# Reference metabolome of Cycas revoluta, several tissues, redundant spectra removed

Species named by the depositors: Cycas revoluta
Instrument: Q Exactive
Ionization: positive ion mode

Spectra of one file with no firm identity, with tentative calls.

dict(spectrum_id="F1", precursor_mz=313.2736, energy=27.5, peakList=[(53.0031,2),(55.0551,20,"C4H7+"),(57.0343,36,"C3H5O+"),(57.0707,92,"C4H9+"),(62.0609,2),(67.0550,16,"C5H7+"),(69.0706,17,"C5H9+"),(71.0862,52,"C5H11+"),(79.0546,2),(81.0705,17,"C6H9+"),(83.0860,17,"C6H11+"),(85.1018,23,"C6H13+"),(89.0603,2),(95.0859,25,"C7H11+"),(97.1016,3),(109.1014,9,"C8H13+"),(123.1168,3),(257.2476,5,"C16H33O2+ (loss of C3H4O)"),(313.2732,100,"C19H37O3+ (precursor)")])
Call: Probably MG 16:0, C19H38O4, as [M+H-H2O]+. (p = 0.84)

dict(spectrum_id="F2", precursor_mz=314.0916, energy=27.5, peakList=[(57.0343,4,"C3H5O+"),(62.0607,2),(69.0341,3),(70.0658,2),(71.0497,2),(85.0289,6,"C4H5O2+"),(97.0287,42,"C5H5O2+"),(99.0807,8,"C6H11O+"),(117.0547,2),(117.0911,5,"C6H13O2+"),(135.1017,3),(136.0616,100,"C5H6N5+"),(164.0565,7,"C6H6N5O+"),(178.0719,3),(296.0805,2),(314.0907,9,"C11H16N5O4S+ (precursor)")])
Call: [M+H]+ of C11H15N5O4S; best candidate, uncertain: 5'-Deoxy-5'-(methylsulfinyl)adenosine, C[S+]([O-])CC1OC(n2cnc3c(N)ncnc32)C(O)C1O. Likely class: 5'-deoxyribonucleosides. (p = 0.70).
Chance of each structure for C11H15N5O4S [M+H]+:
  5'-Deoxy-5'-(methylsulfinyl)adenosine, C[S+]([O-])CC1OC(n2cnc3c(N)ncnc32)C(O)C1O, p=0.70
  something else, p=0.30

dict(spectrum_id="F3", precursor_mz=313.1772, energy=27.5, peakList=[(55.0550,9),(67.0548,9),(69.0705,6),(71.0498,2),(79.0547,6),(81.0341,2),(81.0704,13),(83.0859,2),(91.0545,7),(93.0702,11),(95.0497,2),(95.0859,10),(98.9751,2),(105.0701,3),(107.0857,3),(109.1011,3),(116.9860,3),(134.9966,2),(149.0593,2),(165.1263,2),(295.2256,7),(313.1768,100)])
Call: Low-mass fragments fit 109.1011 C8H13+, 107.0857 C8H11+, 105.0701 C8H9+, 95.0859 C7H11+, 95.0497 C6H7O+, 93.0702 C7H9+, 91.0545 C7H7+, 83.0859 C6H11+, 81.0704 C6H9+, 81.0341 C5H5O+, 79.0547 C6H7+, 71.0498 C4H7O+, 69.0705 C5H9+, 67.0548 C5H7+. Formula candidates: C13H30O6P+ 0.21.

dict(spectrum_id="F4", precursor_mz=313.1431, energy=27.5, peakList=[(55.0550,17,"C4H7+"),(57.0707,9,"C4H9+"),(67.0549,13,"C5H7+"),(79.0548,11,"C6H7+"),(81.0703,11,"C6H9+"),(83.0497,9,"C5H7O+"),(83.0860,9,"C6H11+"),(93.0702,12,"C7H9+"),(95.0495,20,"C6H7O+"),(96.0528,11),(107.0856,9,"C8H11+"),(111.0442,10,"C6H7O2+"),(137.0595,17,"C8H9O2+"),(209.1169,8,"C12H17O3+"),(210.1205,14),(211.0750,34,"C14H11O2+"),(211.1221,9),(239.0699,56,"C15H11O3+ (loss of C4H10O)"),(257.0803,49,"C15H13O4+ (loss of C4H8)"),(272.1037,100,"C16H16O4+•"),(276.2034,9),(294.2139,8)])
Call: Ion C19H21O4+, likely [M+H]+ of C19H20O4; structure open. (p = 0.84)

dict(spectrum_id="F5", precursor_mz=313.1393, energy=27.5, peakList=[(60.0452,62,"C2H6NO+"),(79.0548,21,"C6H7+"),(88.0395,7,"C3H6NO2+"),(102.0553,14,"C4H8NO2+"),(103.0547,8,"C8H7+"),(107.0494,27,"C7H7O+"),(119.0815,22,"C4H11N2O2+"),(121.0649,7,"C8H9O+"),(122.0363,5),(131.0491,26,"C9H7O+"),(133.0283,100,"C8H5O2+"),(135.0440,24,"C8H7O2+"),(137.0595,32,"C8H9O2+"),(149.0596,8,"C9H9O2+"),(150.0312,5),(150.0675,6),(163.0388,8,"C9H7O3+"),(163.0756,8,"C10H11O2+"),(165.0545,30,"C9H9O3+"),(167.0699,10,"C9H11O3+"),(190.0865,5,"C11H12NO2+"),(195.0650,9,"C10H11O4+")])
Call: Ion C14H21N2O6+, likely [M+H]+ of C14H20N2O6; structure open. (p = 0.79)

dict(spectrum_id="F6", precursor_mz=312.3259, energy=27.5, peakList=[(55.0551,25,"C4H7+"),(57.0341,1),(57.0707,9,"C4H9+"),(58.0658,2,"C3H8N+"),(62.0609,8,"C2H8NO+"),(67.0548,1,"C5H7+"),(69.0705,19,"C5H9+"),(71.0861,2,"C5H11+"),(81.0701,1),(83.0861,8,"C6H11+"),(95.0862,1,"C7H11+"),(97.1012,4,"C7H13+"),(102.9117,1),(105.8801,1),(210.1200,2),(238.1152,1),(248.7337,1),(273.9871,1),(294.1400,1),(294.3148,4,"C20H40N+ (loss of H2O)"),(312.3255,100,"C20H42NO+ (precursor)")])
Call: Ion C20H42NO+, likely [M+H]+ of C20H41NO; structure open. Likely class: Organonitrogen compounds. (p = 0.85).
Chance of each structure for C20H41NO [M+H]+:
  2-[[(Z)-octadec-9-enyl]amino]ethanol, CCCCCCCCC=CCCCCCCCCNCCO, p=0.46
  something else, p=0.54

dict(spectrum_id="F7", precursor_mz=312.1652, energy=27.5, peakList=[(53.0394,3),(57.0343,75,"C3H5O+"),(60.0451,2),(69.0340,9,"C4H5O+"),(69.0705,6,"C5H9+"),(70.0657,10),(71.0498,23,"C4H7O+"),(75.0446,8,"C3H7O2+"),(81.0340,4),(84.0812,2),(85.0289,31,"C4H5O2+"),(87.0445,3),(89.0601,100,"C4H9O2+"),(97.0284,10,"C5H5O2+"),(97.0650,13,"C6H9O+"),(99.0444,10,"C5H7O2+"),(107.0496,3),(109.0286,3),(115.0756,28,"C6H11O2+"),(127.0388,4),(133.0314,8),(133.0857,30,"C6H13O3+")])
Call: Ion formula probably C12H26NO8+. (p = 0.84)

dict(spectrum_id="F8", precursor_mz=311.2578, energy=27.5, peakList=[(55.0551,81,"C4H7+"),(57.0343,30,"C3H5O+"),(57.0707,37,"C4H9+"),(67.0549,10,"C5H7+"),(69.0705,77,"C5H9+"),(71.0860,14,"C5H11+"),(79.0548,6,"C6H7+"),(81.0704,11,"C6H9+"),(83.0860,50,"C6H11+"),(85.1017,7,"C6H13+"),(93.0700,11,"C7H9+"),(95.0860,9,"C7H11+"),(97.0651,7,"C6H9O+"),(97.1015,30,"C7H13+"),(107.0859,4,"C8H11+"),(111.0806,2),(111.1170,6,"C8H15+"),(121.1012,3),(135.1169,3),(209.1166,3),(237.1128,3),(311.2575,100,"C19H35O3+ (precursor)")])
Call: Tentatively the lipid MG 16:1 (C19H36O4, [M+H-H2O]+). (p = 0.51)

dict(spectrum_id="F9", precursor_mz=311.2366, energy=27.5, peakList=[(55.0552,22,"C4H7+"),(57.0706,35,"C4H9+"),(67.0551,26,"C5H7+"),(79.0548,40,"C6H7+"),(81.0704,76,"C6H9+"),(91.0546,34,"C7H7+"),(93.0703,67,"C7H9+"),(95.0495,34,"C6H7O+"),(95.0859,59,"C7H11+"),(97.0651,19,"C6H9O+"),(105.0701,67,"C8H9+"),(107.0857,26,"C8H11+"),(111.0445,20),(119.0857,35,"C9H11+"),(121.1014,27,"C9H13+"),(123.1169,58,"C9H15+"),(133.1008,21,"C10H13+"),(143.0853,19,"C11H11+"),(145.1011,33,"C11H13+"),(153.0549,24),(209.1168,100),(237.1120,38)])
Call: Ion formula C22H31O+; adduct and structure open. (p = 0.99).
Chance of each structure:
  Desogestrel, C#CC1(O)CCC2C3CCC4=CCCCC4C3C(=C)CC21CC as [M+H]+, p=0.07
  CC(C=CC=C(C)C1=CC2=C(C)CCCC2(C)CCC1)=CC=O as [M+H]+, p=0.07
  CC(C=CC=C(C)C1=CC2=C(CCC1)CCCC2(C)C)=CC=O as [M+H]+, p=0.06
  CC12Cc3cocc3CC1CCC1C2CCC2(C)C1CCC2(C)O as [M+H-H2O]+, p=0.04
  something else, p=0.76

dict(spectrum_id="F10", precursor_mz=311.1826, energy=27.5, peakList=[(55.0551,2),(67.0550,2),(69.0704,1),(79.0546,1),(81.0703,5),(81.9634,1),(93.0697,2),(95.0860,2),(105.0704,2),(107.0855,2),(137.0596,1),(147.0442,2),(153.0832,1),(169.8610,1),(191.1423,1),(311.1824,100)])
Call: Low-mass fragments fit 107.0855 C8H11+, 105.0704 C8H9+, 95.0860 C7H11+, 93.0697 C7H9+, 81.0703 C6H9+, 79.0546 C6H7+, 69.0704 C5H9+.

dict(spectrum_id="F11", precursor_mz=311.1275, energy=27.5, peakList=[(67.0548,41,"C5H7+"),(81.0703,36,"C6H9+"),(91.0543,47,"C7H7+"),(93.0706,47,"C7H9+"),(103.0544,39,"C8H7+"),(107.0858,34,"C8H11+"),(111.0444,36,"C6H7O2+"),(119.0855,38,"C9H11+"),(123.0439,90,"C7H7O2+"),(131.0495,33,"C9H7O+"),(135.0438,92,"C8H7O2+"),(137.0598,33,"C8H9O2+"),(147.0800,63,"C10H11O+"),(149.1323,64),(161.0594,33,"C10H9O2+"),(163.0749,100,"C10H11O2+"),(175.0751,88,"C11H11O2+"),(184.1681,47),(189.0908,42,"C12H13O2+"),(266.2107,54),(294.2060,76),(311.1265,90,"C19H19O4+ (precursor)")])
Call: Ion C19H19O4+, likely [M+H]+ of C19H18O4; structure open. (p = 0.84).
Chance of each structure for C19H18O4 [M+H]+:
  Anolignan A, C=C(Cc1ccc2c(c1)OCO2)C(=C)Cc1ccc(O)cc1O, p=0.24
  Liliflol A, C=CCc1cc2c(cc1O)OC(c1ccc3c(c1)OCO3)C2C, p=0.16
  C=CCc1c(O)ccc2c1OCC1c3ccc(OC)cc3OC21, p=0.04
  something else, p=0.56

dict(spectrum_id="F12", precursor_mz=311.1125, energy=27.5, peakList=[(55.0186,16,"C3H3O+"),(67.0549,6,"C5H7+"),(69.0340,6,"C4H5O+"),(85.0290,6,"C4H5O2+"),(95.0497,6,"C6H7O+"),(97.0287,26,"C5H5O2+"),(111.0443,5,"C6H7O2+"),(119.0492,8,"C8H7O+"),(123.0441,24,"C7H7O2+"),(124.0759,8),(139.0389,17,"C7H7O3+"),(147.0439,14,"C9H7O2+"),(151.0389,100,"C8H7O3+"),(167.0699,8,"C9H11O3+"),(177.0659,15),(179.0700,19,"C10H11O3+"),(197.0600,5,"C13H9O2+"),(219.1487,10),(229.0854,6,"C14H13O3+ (loss of CH6O4)"),(247.1435,24),(263.0912,13,"C14H15O5+ (loss of CH4O2)"),(275.0910,15,"C15H15O5+ (loss of 2 H2O)")])
Call: Ion C15H19O7+, likely [M+H]+ of C15H18O7; structure open. (p = 0.72)

dict(spectrum_id="F13", precursor_mz=309.2421, energy=27.5, peakList=[(55.0550,40,"C4H7+"),(57.0343,31,"C3H5O+"),(57.0706,9,"C4H9+"),(67.0549,80,"C5H7+"),(69.0706,35,"C5H9+"),(79.0547,30,"C6H7+"),(81.0704,100,"C6H9+"),(83.0860,16,"C6H11+"),(91.0546,28,"C7H7+"),(93.0703,26,"C7H9+"),(95.0858,63,"C7H11+"),(105.0701,14,"C8H9+"),(107.0856,14,"C8H11+"),(109.1014,28,"C8H13+"),(119.0859,14,"C9H11+"),(121.1013,10,"C9H13+"),(123.1167,9,"C9H15+"),(133.1010,13,"C10H13+"),(147.1167,9,"C11H15+"),(193.1223,15,"C12H17O2+"),(291.1951,11),(309.2416,67,"C19H33O3+ (precursor)")])
Call: Tentatively the lipid MG 16:2 (C19H34O4, [M+H-H2O]+). (p = 0.58)

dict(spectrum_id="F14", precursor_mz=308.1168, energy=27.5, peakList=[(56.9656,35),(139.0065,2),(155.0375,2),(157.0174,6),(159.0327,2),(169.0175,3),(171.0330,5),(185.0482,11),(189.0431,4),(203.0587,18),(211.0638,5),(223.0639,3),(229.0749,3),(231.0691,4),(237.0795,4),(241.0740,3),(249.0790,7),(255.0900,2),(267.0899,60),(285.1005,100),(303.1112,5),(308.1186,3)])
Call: Reads as metal adduct ion. (p = 0.79)

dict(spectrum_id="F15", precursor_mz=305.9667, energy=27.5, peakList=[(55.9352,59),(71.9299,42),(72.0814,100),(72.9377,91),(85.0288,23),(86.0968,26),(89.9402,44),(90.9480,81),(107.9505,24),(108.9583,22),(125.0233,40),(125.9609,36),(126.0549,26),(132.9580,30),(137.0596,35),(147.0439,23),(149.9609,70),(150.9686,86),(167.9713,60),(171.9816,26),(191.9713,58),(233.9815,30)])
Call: Reads as inorganic or metal-containing ion. (p = 0.80)

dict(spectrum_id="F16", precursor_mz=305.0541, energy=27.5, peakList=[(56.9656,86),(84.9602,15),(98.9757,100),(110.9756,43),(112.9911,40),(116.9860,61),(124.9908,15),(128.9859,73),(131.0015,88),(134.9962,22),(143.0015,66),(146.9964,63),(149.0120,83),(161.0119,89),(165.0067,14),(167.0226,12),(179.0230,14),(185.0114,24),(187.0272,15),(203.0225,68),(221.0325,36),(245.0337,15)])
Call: Likely calcium adduct ion: CaC10H17O8+. (p = 0.68)

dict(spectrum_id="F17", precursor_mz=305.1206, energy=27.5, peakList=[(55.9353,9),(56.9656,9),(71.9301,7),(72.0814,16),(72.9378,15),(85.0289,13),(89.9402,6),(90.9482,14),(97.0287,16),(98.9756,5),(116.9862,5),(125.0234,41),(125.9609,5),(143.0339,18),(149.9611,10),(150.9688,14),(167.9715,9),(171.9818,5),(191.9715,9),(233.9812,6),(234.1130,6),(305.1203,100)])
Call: Low-mass fragments fit 125.0234 C6H5O3+, 97.0287 C5H5O2+, 85.0289 C4H5O2+, 72.0814 C4H10N+.

dict(spectrum_id="F18", precursor_mz=304.2844, energy=27.5, peakList=[(56.0503,19,"C3H6N+"),(57.0707,16,"C4H9+"),(58.0659,9,"C3H8N+"),(60.0451,4,"C2H6NO+"),(69.0705,2),(71.0861,6,"C5H11+"),(74.0606,17,"C3H8NO+"),(85.1016,3,"C6H13+"),(86.0602,2),(88.0761,71,"C4H10NO+"),(91.0546,6,"C7H7+"),(118.0862,11,"C5H12NO2+"),(122.0811,9,"C4H12NO3+"),(152.0704,12),(256.2628,56,"C16H34NO+ (loss of CH4O2)"),(286.2741,3,"C17H36NO2+ (loss of H2O)"),(304.2839,100,"C17H38NO3+ (precursor)")])
Call: Tentatively N,N-bis(2-hydroxyethyl)tridecan-1-amine oxide, CCCCCCCCCCCCC[N+]([O-])(CCO)CCO or a related isomer (C17H37NO3, [M+H]+). Likely class: Organonitrogen compounds. (p = 0.55).
Chance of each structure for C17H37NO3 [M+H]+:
  N,N-bis(2-hydroxyethyl)tridecan-1-amine oxide, CCCCCCCCCCCCC[N+]([O-])(CCO)CCO, p=0.55
  something else, p=0.45

dict(spectrum_id="F19", precursor_mz=303.1930, energy=27.5, peakList=[(67.0550,10,"C5H7+"),(69.0705,6,"C5H9+"),(79.0549,9,"C6H7+"),(81.0705,10,"C6H9+"),(91.0547,8,"C7H7+"),(93.0702,12,"C7H9+"),(95.0494,7,"C6H7O+"),(95.0856,14,"C7H11+"),(97.0651,10,"C6H9O+"),(105.0701,9,"C8H9+"),(107.0857,12,"C8H11+"),(109.1014,6,"C8H13+"),(119.0857,6,"C9H11+"),(121.1013,5,"C9H13+"),(122.0361,14,"C7H6O2+•"),(135.0800,12,"C9H11O+"),(137.0596,100,"C8H9O2+"),(145.1010,7,"C11H13+"),(164.0706,18),(285.2211,5),(289.1536,6),(303.1927,98,"C17H28NaO3+ (precursor)")])
Call: Ion formula probably C17H28NaO3+. (p = 0.58)

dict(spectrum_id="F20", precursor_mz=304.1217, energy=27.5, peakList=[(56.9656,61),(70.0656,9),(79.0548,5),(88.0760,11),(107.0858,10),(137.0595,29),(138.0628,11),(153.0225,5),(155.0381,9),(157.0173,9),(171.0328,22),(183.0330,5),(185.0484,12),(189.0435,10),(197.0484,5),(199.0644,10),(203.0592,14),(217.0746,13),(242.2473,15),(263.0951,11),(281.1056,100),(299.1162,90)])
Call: Likely calcium adduct ion: CaC15H22NO3+. (p = 0.71)

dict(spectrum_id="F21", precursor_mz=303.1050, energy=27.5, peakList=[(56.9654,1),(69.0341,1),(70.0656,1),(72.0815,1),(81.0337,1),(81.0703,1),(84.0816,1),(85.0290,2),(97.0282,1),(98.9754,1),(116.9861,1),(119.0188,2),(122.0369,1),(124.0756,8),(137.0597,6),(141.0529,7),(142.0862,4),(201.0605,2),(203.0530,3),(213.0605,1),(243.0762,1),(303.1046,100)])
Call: Mass differences fit C6H10O5 to 141.0529. Low-mass fragments fit 142.0862 C7H12NO2+, 124.0756 C7H10NO+, 97.0282 C5H5O2+, 85.0290 C4H5O2+, 81.0703 C6H9+, 81.0337 C5H5O+, 72.0815 C4H10N+, 70.0656 C4H8N+, 69.0341 C4H5O+.

dict(spectrum_id="F22", precursor_mz=302.1233, energy=27.5, peakList=[(61.0291,4,"C2H5O2+"),(67.0550,51,"C5H7+"),(69.0342,27,"C4H5O+"),(69.0706,11,"C5H9+"),(81.0340,6,"C5H5O+"),(85.0290,41,"C4H5O2+"),(95.0495,77,"C6H7O+"),(97.0287,38,"C5H5O2+"),(109.0286,8,"C6H5O2+"),(112.0759,58,"C6H10NO+"),(113.0596,8,"C6H9O2+"),(124.0757,2),(127.0391,5,"C6H7O3+"),(136.0760,5,"C8H10NO+"),(140.0705,100,"C7H10NO2+"),(154.0863,9,"C8H12NO2+"),(178.0860,5,"C10H12NO2+"),(182.0812,44,"C9H12NO3+"),(206.0809,11,"C11H12NO3+ (loss of C2H8O4)"),(248.0915,5,"C13H14NO4+ (loss of 3 H2O)")])
Call: Ion C13H20NO7+, likely [M+H]+ of C13H19NO7; structure open. (p = 0.86).
Chance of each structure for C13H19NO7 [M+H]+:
  CCC1=C(C)C(=O)N(C2OC(CO)C(O)C(O)C2O)C1=O, p=0.39
  something else, p=0.61
